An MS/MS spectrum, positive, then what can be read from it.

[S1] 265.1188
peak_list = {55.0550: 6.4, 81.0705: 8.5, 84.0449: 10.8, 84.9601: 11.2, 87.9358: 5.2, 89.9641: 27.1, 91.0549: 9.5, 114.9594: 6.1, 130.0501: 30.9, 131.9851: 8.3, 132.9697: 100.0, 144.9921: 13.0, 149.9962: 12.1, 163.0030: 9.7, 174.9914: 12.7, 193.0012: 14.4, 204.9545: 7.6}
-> Ion formula C13H17N2O4+; adduct and structure open. A better scan would help confirm this. Some main peaks are unassigned, so the spectrum may be mixed. Observed at 57 s.

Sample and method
Source given for the study: chemicals
Acquired on: Q Exactive Plus
Study design: Phenylacetylglutamine standard was spotted on a metal surface and recovered with wooden cotton swabs. The design varies wipe duration, number of swabs, and swab rinsing to test recovery for sampling methods.
This injection: material: phenylacetylglutamine swabbed from metal surface; treatment: wipe 5 sec, swab rinsed; dose: 10 uM
Study: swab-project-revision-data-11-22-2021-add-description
